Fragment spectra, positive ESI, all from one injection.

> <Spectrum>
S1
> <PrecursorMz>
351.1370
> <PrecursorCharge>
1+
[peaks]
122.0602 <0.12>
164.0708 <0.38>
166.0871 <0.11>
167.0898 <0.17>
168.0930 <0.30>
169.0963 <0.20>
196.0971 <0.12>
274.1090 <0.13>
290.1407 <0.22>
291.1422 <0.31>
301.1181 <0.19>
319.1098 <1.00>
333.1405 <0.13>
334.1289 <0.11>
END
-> Low-mass fragments fit 166.0871 C9H12NO2+, 122.0602 C7H8NO+. It comes off at 305 s.

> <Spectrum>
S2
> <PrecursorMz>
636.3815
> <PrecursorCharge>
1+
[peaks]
86.0967 <0.10>
87.0443 <0.23> [C4H7O2+]
89.0599 <0.80> [C4H9O2+]
117.0548 <1.00> [C5H9O3+]
133.0862 <0.52> [C6H13O3+]
161.0814 <0.10> [C7H13O4+]
177.1127 <0.15> [C8H17O4+]
200.1392 <0.13>
202.1460 <0.14>
203.1497 <0.14>
204.1536 <0.10>
232.1478 <0.10>
331.2163 <0.10>
332.2197 <0.11>
END
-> Tentatively O=C(O)CCOCCOCCOCCOCCOCCOCCOCCOCCOCCOCCOCCOCCO (C27H54O15, [M+NH4]+). It comes off at 311 s.
Ranked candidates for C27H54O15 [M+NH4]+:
  0.51 O=C(O)CCOCCOCCOCCOCCOCCOCCOCCOCCOCCOCCOCCOCCO
  0.07 COC(=O)COCCOCCOCCOCCOCCOCCOCCOCCOCCOCCOCCOCCO
  0.03 O=C(O)CCC(O)COCCOCCOCCOCCOCCOCCOCCOCCOCCOCCOCCO
  0.39 none of these

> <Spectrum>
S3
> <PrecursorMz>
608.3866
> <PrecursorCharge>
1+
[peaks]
87.0442 <1.00> [C4H7O2+]
89.0598 <0.39> [C4H9O2+ (piece *CCOCCO)]
95.0492 <0.06> [C6H7O+]
113.0598 <0.32> [C6H9O2+]
117.0911 <0.06> [C6H13O2+]
131.0705 <0.13> [C6H11O3+]
133.0861 <0.24> [C6H13O3+ (piece *CCOCCOCCO)]
139.0755 <0.02>
157.0862 <0.06> [C8H13O3+]
175.0967 <0.05> [C8H15O4+]
177.1124 <0.06> [C8H17O4+ (piece *CCOCCOCCOCCO)]
201.1124 <0.03>
219.1231 <0.02>
447.3477 <0.02>
END
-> Likely HO-PEG13-OH, OCCOCCOCCOCCOCCOCCOCCOCCOCCOCCOCCOCCOCCO (C26H54O14, [M+NH4]+). Likely class: Organooxygen compounds. It comes off at 312 s.
Ranked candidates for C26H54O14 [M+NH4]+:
  0.79 HO-PEG13-OH, OCCOCCOCCOCCOCCOCCOCCOCCOCCOCCOCCOCCOCCO
  0.21 none of these

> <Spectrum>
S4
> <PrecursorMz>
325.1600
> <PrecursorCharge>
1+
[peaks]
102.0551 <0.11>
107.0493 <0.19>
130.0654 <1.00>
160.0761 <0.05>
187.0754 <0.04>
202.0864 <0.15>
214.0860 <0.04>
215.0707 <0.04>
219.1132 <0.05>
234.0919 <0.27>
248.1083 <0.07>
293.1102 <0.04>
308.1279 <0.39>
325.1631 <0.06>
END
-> Low-mass fragments fit 130.0654 C9H8N+, 107.0493 C7H7O+, 102.0551 C4H8NO2+. It comes off at 313 s.

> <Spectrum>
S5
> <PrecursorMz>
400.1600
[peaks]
87.0442 <0.20> [C4H7O2+]
115.0392 <0.16> [C5H7O3+]
117.0547 <1.00> [C5H9O3+]
131.0704 <0.17> [C6H11O3+]
133.0860 <0.25> [C6H13O3+]
182.0498 <0.28>
183.0531 <0.24> [C8H9NO4+•]
266.1069 <0.23>
267.1104 <0.44> [C13H17NO5+•]
268.1140 <0.73>
347.1501 <0.16>
365.1610 <0.17>
383.1308 <0.35>
400.1569 <0.39> [precursor]
END
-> Composition C18H26NO9+; not identified further. A better scan would help confirm this. It comes off at 304 s.

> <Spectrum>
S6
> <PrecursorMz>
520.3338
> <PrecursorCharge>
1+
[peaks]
87.0442 <1.00> [C4H7O2+]
89.0598 <0.25> [C4H9O2+ (piece *CCOCCO)]
95.0492 <0.05> [C6H7O+]
113.0598 <0.22> [C6H9O2+]
117.0911 <0.04>
131.0704 <0.12> [C6H11O3+]
133.0860 <0.16> [C6H13O3+ (piece *CCOCCOCCO)]
157.0862 <0.05> [C8H13O3+]
175.0967 <0.06> [C8H15O4+]
177.1123 <0.04>
219.1231 <0.03>
439.2542 <0.02>
447.3476 <0.02>
END
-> Likely undecaethylene glycol, OCCOCCOCCOCCOCCOCCOCCOCCOCCOCCOCCO (C22H46O12, [M+NH4]+). Likely class: Organooxygen compounds. It comes off at 293 s.
Ranked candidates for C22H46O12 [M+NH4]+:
  0.71 undecaethylene glycol, OCCOCCOCCOCCOCCOCCOCCOCCOCCOCCOCCO
  0.29 none of these

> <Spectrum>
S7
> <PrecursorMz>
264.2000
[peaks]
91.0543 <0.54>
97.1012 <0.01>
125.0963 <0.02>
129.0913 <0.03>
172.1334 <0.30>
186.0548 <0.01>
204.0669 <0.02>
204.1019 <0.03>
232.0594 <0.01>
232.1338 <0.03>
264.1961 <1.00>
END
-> Ranked ion formulas (unconfirmed): C13H30NO2S+ (54% of fragment height). It comes off at 287 s.

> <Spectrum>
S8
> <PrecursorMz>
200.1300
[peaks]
109.0924 <0.14>
110.0958 <0.10> [C7H12N+ (C3H6O3 lost)]
122.0682 <0.10>
126.0914 <0.06> [C7H12NO+ (C3H6O2 lost)]
135.1081 <0.06>
136.1114 <0.21> [C9H14N+ (CH2O2 + H2O lost)]
137.1237 <0.13>
138.1271 <0.37> [C9H16N+ (CH2O3 lost)]
140.1070 <0.08> [C8H14NO+ (C2H4O2 lost)]
154.0323 <0.16>
164.1063 <0.22> [C10H14NO+ (2 H2O lost)]
168.1023 <0.16> [C9H14NO2+ (CH4O lost)]
182.1170 <0.91> [C10H16NO2+ (H2O lost)]
200.1276 <1.00> [precursor]
END
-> Best ion formula, uncertain: C10H18NO3+. It comes off at 296 s.

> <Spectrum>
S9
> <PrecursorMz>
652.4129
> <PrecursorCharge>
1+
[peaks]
87.0443 <1.00> [C4H7O2+]
89.0599 <0.47> [C4H9O2+]
95.0493 <0.06> [C6H7O+]
113.0599 <0.33> [C6H9O2+]
117.0912 <0.05> [C6H13O2+]
131.0705 <0.12> [C6H11O3+]
133.0862 <0.27> [C6H13O3+]
139.0756 <0.02>
157.0863 <0.06> [C8H13O3+]
175.0969 <0.05> [C8H15O4+]
177.1126 <0.07> [C8H17O4+]
201.1125 <0.03>
219.1233 <0.02>
447.3471 <0.02>
END
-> Tentatively HO-PEG14-OH, OCCOCCOCCOCCOCCOCCOCCOCCOCCOCCOCCOCCOCCOCCO (C28H58O15, [M+NH4]+). Likely class: Organooxygen compounds. It comes off at 321 s.
Ranked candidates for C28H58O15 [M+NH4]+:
  0.69 HO-PEG14-OH, OCCOCCOCCOCCOCCOCCOCCOCCOCCOCCOCCOCCOCCOCCO
  0.31 none of these

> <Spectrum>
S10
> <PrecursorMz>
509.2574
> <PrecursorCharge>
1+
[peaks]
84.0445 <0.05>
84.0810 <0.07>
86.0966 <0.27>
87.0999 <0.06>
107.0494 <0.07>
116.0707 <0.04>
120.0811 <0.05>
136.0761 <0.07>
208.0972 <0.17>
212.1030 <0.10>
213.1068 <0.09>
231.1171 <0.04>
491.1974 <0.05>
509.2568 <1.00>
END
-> Low-mass fragments fit 136.0761 C8H10NO+, 120.0811 C8H10N+, 116.0707 C5H10NO2+, 107.0494 C7H7O+, 86.0966 C5H12N+, 84.0810 C5H10N+, 84.0445 C4H6NO+. It comes off at 287 s.

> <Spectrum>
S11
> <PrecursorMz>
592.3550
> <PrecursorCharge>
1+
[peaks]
87.0442 <0.11> [C4H7O2+]
89.0598 <0.42> [C4H9O2+ (piece *CCOCCO)]
117.0547 <1.00> [C5H9O3+]
131.0706 <0.03>
133.0861 <0.27> [C6H13O3+ (piece *CCOCCOCCO)]
161.0811 <0.09> [C7H13O4+]
177.1124 <0.07> [C8H17O4+ (piece *CCOCCOCCOCCO)]
189.1025 <0.16>
190.1101 <0.03>
297.1594 <0.03>
313.1550 <0.03>
471.2134 <0.06>
END
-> Likely COC(=O)COCCOCCOCCOCCOCCOCCOCCOCCOCCOCCOCCO (C25H50O14, [M+NH4]+). Likely class: Carboxylic acids and derivatives. It comes off at 303 s.
Ranked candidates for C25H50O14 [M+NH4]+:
  0.73 COC(=O)COCCOCCOCCOCCOCCOCCOCCOCCOCCOCCOCCO
  0.27 none of these

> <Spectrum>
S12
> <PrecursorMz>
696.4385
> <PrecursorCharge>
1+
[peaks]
87.0442 <0.18> [C4H7O2+]
89.0598 <1.00> [C4H9O2+ (piece *CCOCCO)]
117.0911 <0.02>
131.0704 <0.05> [C6H11O3+]
133.0861 <0.64> [C6H13O3+ (piece *CCOCCOCCO)]
175.0966 <0.03>
177.1124 <0.18> [C8H17O4+ (piece *CCOCCOCCOCCO)]
221.1389 <0.03>
679.4127 <0.02>
END
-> Likely HO-PEG15-OH, OCCOCCOCCOCCOCCOCCOCCOCCOCCOCCOCCOCCOCCOCCOCCO (C30H62O16, [M+NH4]+). Likely class: Organooxygen compounds. It comes off at 291 s.
Ranked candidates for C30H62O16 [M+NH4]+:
  0.89 HO-PEG15-OH, OCCOCCOCCOCCOCCOCCOCCOCCOCCOCCOCCOCCOCCOCCOCCO
  0.11 none of these

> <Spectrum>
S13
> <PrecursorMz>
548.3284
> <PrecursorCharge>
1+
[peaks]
87.0442 <0.05> [C4H7O2+]
89.0599 <0.38> [C4H9O2+ (piece *CCOCCO)]
117.0547 <1.00> [C5H9O3+]
133.0861 <0.27> [C6H13O3+ (piece *CCOCCOCCO)]
161.0811 <0.11> [C7H13O4+]
177.1124 <0.07> [C8H17O4+ (piece *CCOCCOCCOCCO)]
531.3007 <0.03>
END
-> Likely COC(=O)COCCOCCOCCOCCOCCOCCOCCOCCOCCOCCO (C23H46O13, [M+NH4]+). Likely class: Carboxylic acids and derivatives. It comes off at 297 s.
Ranked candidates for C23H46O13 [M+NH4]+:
  0.73 COC(=O)COCCOCCOCCOCCOCCOCCOCCOCCOCCOCCO
  0.04 O=C(O)CCOCCOCCOCCOCCOCCOCCOCCOCCOCCOCCO
  0.23 none of these

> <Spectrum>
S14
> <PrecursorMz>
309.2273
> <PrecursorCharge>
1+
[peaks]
99.0806 <0.05> [C6H11O+]
107.0494 <0.07> [C7H7O+]
115.0755 <0.06> [C6H11O2+]
117.0912 <1.00> [C6H13O2+]
175.1333 <0.19> [C9H19O3+]
189.0908 <0.05>
203.1058 <0.05>
231.1014 <0.08>
249.0332 <0.83>
262.1229 <0.07>
277.0284 <0.16>
277.1522 <0.05>
291.1280 <0.06>
309.2242 <0.09> [precursor]
END
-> [M+H]+ of C15H32O6; a weak lead is PPG (5), CC(O)COC(C)COC(C)COC(C)COC(C)CO or something close to it. It comes off at 325 s.

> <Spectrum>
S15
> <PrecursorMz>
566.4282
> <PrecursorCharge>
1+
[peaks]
96.0808 <0.10> [C6H10N+]
113.1074 <0.05> [C6H13N2+]
114.0915 <0.37> [C6H12NO+]
209.1651 <0.31> [C12H21N2O+]
226.1917 <0.10> [C12H24N3O+]
227.1758 <0.04> [C12H23N2O2+]
228.1597 <0.13> [C12H22NO3+]
322.2491 <0.22> [C18H32N3O2+]
339.2757 <0.06> [C18H35N4O2+]
341.2438 <0.04> [C18H33N2O4+]
435.3335 <0.17> [C24H43N4O3+]
453.3438 <0.05> [C24H45N4O4+]
548.4177 <0.40> [C30H54N5O4+ (H2O lost)]
566.4284 <1.00> [precursor]
END
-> Tentatively O=C1CCCCCNC(=O)CCCCCNC(=O)CCCCCNC(=O)CCCCCNC(=O)CCCCCN1 (C30H55N5O5, [M+H]+). It comes off at 290 s.
Ranked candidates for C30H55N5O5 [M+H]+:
  0.58 O=C1CCCCCNC(=O)CCCCCNC(=O)CCCCCNC(=O)CCCCCNC(=O)CCCCCN1
  0.42 none of these

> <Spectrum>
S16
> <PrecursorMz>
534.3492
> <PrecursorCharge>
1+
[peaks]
84.0812 <0.07>
86.0967 <0.15>
87.0442 <0.10> [C4H7O2+]
87.1004 <0.05>
89.0599 <0.84> [C4H9O2+]
103.0755 <1.00> [C5H11O2+ (piece *CCOCCOC)]
107.0493 <0.11> [C7H7O+]
116.0712 <0.07>
133.0861 <0.61> [C6H13O3+]
147.1017 <0.38> [C7H15O3+ (piece *CCOCCOCCOC)]
177.1124 <0.20> [C8H17O4+]
447.3499 <0.06>
502.2203 <0.12>
517.3240 <0.07> [C23H49O12+ (NH3 lost)]
END
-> Likely COCCOCCOCCOCCOCCOCCOCCOCCOCCOCCOCCO (C23H48O12, [M+NH4]+). Likely class: Organooxygen compounds. It comes off at 289 s.
Ranked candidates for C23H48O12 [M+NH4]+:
  0.75 COCCOCCOCCOCCOCCOCCOCCOCCOCCOCCOCCO
  0.25 none of these

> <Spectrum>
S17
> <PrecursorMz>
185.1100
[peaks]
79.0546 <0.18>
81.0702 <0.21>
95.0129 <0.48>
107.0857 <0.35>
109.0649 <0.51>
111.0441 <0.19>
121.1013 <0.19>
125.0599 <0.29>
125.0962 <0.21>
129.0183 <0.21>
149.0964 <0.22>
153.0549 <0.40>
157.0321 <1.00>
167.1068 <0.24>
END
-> Low-mass fragments fit 121.1013 C9H13+, 107.0857 C8H11+, 81.0702 C6H9+, 79.0546 C6H7+. It comes off at 293 s.

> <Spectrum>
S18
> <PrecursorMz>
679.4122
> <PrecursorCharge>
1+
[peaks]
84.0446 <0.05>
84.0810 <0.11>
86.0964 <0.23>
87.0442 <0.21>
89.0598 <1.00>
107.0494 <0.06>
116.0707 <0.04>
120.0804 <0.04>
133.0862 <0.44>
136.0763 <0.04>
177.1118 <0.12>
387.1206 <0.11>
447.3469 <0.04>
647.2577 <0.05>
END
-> Low-mass fragments fit 133.0862 C6H13O3+, 107.0494 C7H7O+, 89.0598 C4H9O2+, 87.0442 C4H7O2+, 86.0964 C5H12N+, 84.0810 C5H10N+. It comes off at 293 s.

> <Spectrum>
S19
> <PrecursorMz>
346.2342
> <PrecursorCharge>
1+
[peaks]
86.0966 <0.12> [C5H12N+]
88.0394 <0.18> [C3H6NO2+]
107.0493 <0.10> [C7H7O+]
116.0707 <1.00> [C5H10NO2+]
132.1019 <0.08> [C6H14NO2+]
146.1175 <0.05> [C7H16NO2+]
159.0683 <0.23> [C10H9NO+•]
170.1177 <0.72> [C9H16NO2+]
203.1395 <0.18> [C9H19N2O3+]
221.1513 <0.07>
257.1860 <0.19> [C13H25N2O3+ (C3H7NO2 lost)]
293.1385 <0.04>
311.1126 <0.06>
346.2359 <0.55> [precursor]
END
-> Best ion formula, uncertain: C16H32N3O5+. It comes off at 301 s.

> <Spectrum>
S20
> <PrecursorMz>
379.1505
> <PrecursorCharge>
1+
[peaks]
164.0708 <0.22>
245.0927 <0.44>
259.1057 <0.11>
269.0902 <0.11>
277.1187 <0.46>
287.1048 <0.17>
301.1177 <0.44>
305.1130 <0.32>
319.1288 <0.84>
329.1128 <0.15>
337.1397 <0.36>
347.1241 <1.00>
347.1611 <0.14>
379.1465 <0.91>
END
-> Losses from the precursor: CH4O to 347.1241, C2H2O to 337.1397, C2H4O2 to 319.1288. Ranked ion formulas (unconfirmed): C18H23N2O7+ (83% of fragment height). If right, neutral C18H22N2O7, [M+H]+. Under C18H23N2O7+: fragment formulas: 347.1241 C17H19N2O6+, 337.1397 C16H21N2O6+, 329.1128 C17H17N2O5+, 319.1288 C16H19N2O5+, 305.1130 C15H17N2O5+, 301.1177 C16H17N2O4+, 277.1187 C14H17N2O4+, 245.0927 C13H13N2O3+, 164.0708 C9H10NO2+. It comes off at 315 s.

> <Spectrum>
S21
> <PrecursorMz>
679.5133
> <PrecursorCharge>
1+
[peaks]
86.0965 <0.15> [C5H12N+]
100.1122 <0.30> [C6H14N+]
107.0496 <0.09> [C7H7O+]
114.0915 <0.16> [C6H12NO+]
182.1547 <0.08> [C11H20NO+]
209.1652 <0.31> [C12H21N2O+]
210.1491 <0.31> [C12H20NO2+]
226.1929 <0.08>
293.1521 <0.08> [C16H17N6+]
327.1357 <0.08>
336.2289 <0.10> [C18H30N3O3+]
647.2731 <0.11>
661.4996 <0.17> [C36H65N6O5+ (H2O lost)]
679.5132 <1.00> [precursor]
END
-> Best ion formula, uncertain: C36H67N6O6+. A better scan would help confirm this. It comes off at 326 s.

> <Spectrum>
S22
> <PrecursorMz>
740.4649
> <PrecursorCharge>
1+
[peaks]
87.0443 <0.19> [C4H7O2+]
89.0599 <1.00> [C4H9O2+ (piece *CCOCCO)]
117.0911 <0.02>
131.0704 <0.05> [C6H11O3+]
133.0861 <0.59> [C6H13O3+ (piece *CCOCCOCCO)]
175.0968 <0.04>
177.1124 <0.16> [C8H17O4+ (piece *CCOCCOCCOCCO)]
221.1388 <0.03>
END
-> Likely HO-PEG16-OH, OCCOCCOCCOCCOCCOCCOCCOCCOCCOCCOCCOCCOCCOCCOCCOCCO (C32H66O17, [M+NH4]+). Likely class: Organooxygen compounds. It comes off at 299 s.
Ranked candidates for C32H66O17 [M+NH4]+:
  0.84 HO-PEG16-OH, OCCOCCOCCOCCOCCOCCOCCOCCOCCOCCOCCOCCOCCOCCOCCOCCO
  0.16 none of these

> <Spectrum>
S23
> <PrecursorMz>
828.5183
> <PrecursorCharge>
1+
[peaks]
87.0443 <0.22> [C4H7O2+]
89.0599 <1.00> [C4H9O2+ (piece *CCOCCO)]
117.0912 <0.03>
131.0705 <0.06> [C6H11O3+]
133.0862 <0.58> [C6H13O3+ (piece *CCOCCOCCO)]
175.0968 <0.04> [C8H15O4+]
177.1125 <0.15> [C8H17O4+ (piece *CCOCCOCCOCCO)]
221.1388 <0.03>
END
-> Likely OCCOCCOCCOCCOCCOCCOCCOCCOCCOCCOCCOCCOCCOCCOCCOCCOCCOCCO (C36H74O19, [M+NH4]+). Likely class: Organooxygen compounds. It comes off at 312 s.
Ranked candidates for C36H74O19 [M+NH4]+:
  0.70 OCCOCCOCCOCCOCCOCCOCCOCCOCCOCCOCCOCCOCCOCCOCCOCCOCCOCCO
  0.30 none of these

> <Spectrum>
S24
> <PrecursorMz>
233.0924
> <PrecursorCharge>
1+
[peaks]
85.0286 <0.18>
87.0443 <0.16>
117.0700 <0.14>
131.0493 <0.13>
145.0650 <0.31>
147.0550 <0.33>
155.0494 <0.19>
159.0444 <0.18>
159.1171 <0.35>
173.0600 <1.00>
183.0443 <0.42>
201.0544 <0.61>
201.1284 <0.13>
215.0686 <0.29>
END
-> Ranked ion formulas (unconfirmed): C12H13N2O3+ (81% of fragment height). If right, neutral C12H12N2O3, [M+H]+. Under C12H13N2O3+: main product ions: 173.0600 C11H9O2+, 159.0444 C10H7O2+, 155.0494 C11H7O+, 147.0550 C8H7N2O+, 145.0650 C10H9O+, 131.0493 C9H7O+, 117.0700 C9H9+, 87.0443 C4H7O2+, 85.0286 C4H5O2+. It comes off at 323 s.

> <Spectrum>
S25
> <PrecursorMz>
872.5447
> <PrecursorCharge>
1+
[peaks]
87.0443 <0.22> [C4H7O2+]
89.0599 <1.00> [C4H9O2+ (piece *CCOCCO)]
117.0914 <0.03>
131.0704 <0.06> [C6H11O3+]
133.0861 <0.65> [C6H13O3+ (piece *CCOCCOCCO)]
175.0963 <0.04>
177.1124 <0.15> [C8H17O4+ (piece *CCOCCOCCOCCO)]
221.1393 <0.02>
447.3470 <0.03>
END
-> Likely OCCOCCOCCOCCOCCOCCOCCOCCOCCOCCOCCOCCOCCOCCOCCOCCOCCOCCOCCO (C38H78O20, [M+NH4]+). Likely class: Organooxygen compounds. It comes off at 318 s.
Ranked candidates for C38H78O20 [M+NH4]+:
  0.73 OCCOCCOCCOCCOCCOCCOCCOCCOCCOCCOCCOCCOCCOCCOCCOCCOCCOCCOCCO
  0.27 none of these

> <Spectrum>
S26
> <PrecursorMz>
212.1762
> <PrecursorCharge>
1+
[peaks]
134.0966 <0.03>
138.0915 <0.05> [C8H12NO+ (C3H10N2 lost)]
152.0703 <0.02>
152.1073 <0.10> [C9H14NO+ (C2H8N2 lost)]
152.1436 <0.34> [C10H18N+ (CH4N2O lost)]
162.0916 <0.03>
166.1230 <0.05> [C10H16NO+ (CH6N2 lost)]
170.1542 <1.00> [C10H20NO+ (CH2N2 lost)]
180.1022 <0.18>
194.1176 <0.06>
212.1762 <0.83> [precursor]
END
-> Best ion formula, uncertain: C11H22N3O+. It comes off at 314 s.

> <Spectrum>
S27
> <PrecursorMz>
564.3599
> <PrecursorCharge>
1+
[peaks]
87.0442 <1.00> [C4H7O2+]
89.0598 <0.34> [C4H9O2+ (piece *CCOCCO)]
95.0492 <0.06> [C6H7O+]
113.0598 <0.27> [C6H9O2+]
117.0910 <0.04> [C6H13O2+]
131.0704 <0.13> [C6H11O3+]
133.0860 <0.20> [C6H13O3+ (piece *CCOCCOCCO)]
157.0861 <0.05> [C8H13O3+]
175.0966 <0.05> [C8H15O4+]
177.1123 <0.06> [C8H17O4+ (piece *CCOCCOCCOCCO)]
201.1122 <0.03>
219.1230 <0.03>
END
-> Likely dodecaethylene glycol, OCCOCCOCCOCCOCCOCCOCCOCCOCCOCCOCCOCCO (C24H50O13, [M+NH4]+). Likely class: Organooxygen compounds. It comes off at 303 s.
Ranked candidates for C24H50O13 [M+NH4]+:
  0.86 dodecaethylene glycol, OCCOCCOCCOCCOCCOCCOCCOCCOCCOCCOCCOCCO
  0.14 none of these

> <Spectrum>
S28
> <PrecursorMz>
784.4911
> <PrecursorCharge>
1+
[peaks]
87.0442 <0.20> [C4H7O2+]
89.0598 <1.00> [C4H9O2+ (piece *CCOCCO)]
117.0910 <0.03>
131.0704 <0.05> [C6H11O3+]
133.0860 <0.64> [C6H13O3+ (piece *CCOCCOCCO)]
175.0966 <0.04>
177.1123 <0.17> [C8H17O4+ (piece *CCOCCOCCOCCO)]
221.1388 <0.03>
END
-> Likely HO-PEG17-OH, OCCOCCOCCOCCOCCOCCOCCOCCOCCOCCOCCOCCOCCOCCOCCOCCOCCO (C34H70O18, [M+NH4]+). Likely class: Organooxygen compounds. It comes off at 306 s.
Ranked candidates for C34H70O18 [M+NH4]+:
  0.87 HO-PEG17-OH, OCCOCCOCCOCCOCCOCCOCCOCCOCCOCCOCCOCCOCCOCCOCCOCCOCCO
  0.13 none of these

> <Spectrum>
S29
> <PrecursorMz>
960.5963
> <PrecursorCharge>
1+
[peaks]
87.0442 <0.24> [C4H7O2+]
89.0599 <1.00> [C4H9O2+ (piece *CCOCCO)]
127.1037 <0.04>
131.0703 <0.07> [C6H11O3+]
133.0862 <0.69> [C6H13O3+ (piece *CCOCCOCCO)]
177.1129 <0.25> [C8H17O4+ (piece *CCOCCOCCOCCO)]
210.1503 <0.06>
211.1522 <0.12>
212.1565 <0.05>
213.1591 <0.13>
214.1623 <0.05>
335.1623 <0.04>
338.1728 <0.04>
691.5538 <0.04>
END
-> Likely OCCOCCOCCOCCOCCOCCOCCOCCOCCOCCOCCOCCOCCOCCOCCOCCOCCOCCOCCOCCOCCO (C42H86O22, [M+NH4]+). Likely class: Organooxygen compounds. It comes off at 329 s.
Ranked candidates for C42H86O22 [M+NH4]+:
  0.74 OCCOCCOCCOCCOCCOCCOCCOCCOCCOCCOCCOCCOCCOCCOCCOCCOCCOCCOCCOCCOCCO
  0.26 none of these

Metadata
Source given for the study: environmental samples
Acquired on: Q Exactive
Run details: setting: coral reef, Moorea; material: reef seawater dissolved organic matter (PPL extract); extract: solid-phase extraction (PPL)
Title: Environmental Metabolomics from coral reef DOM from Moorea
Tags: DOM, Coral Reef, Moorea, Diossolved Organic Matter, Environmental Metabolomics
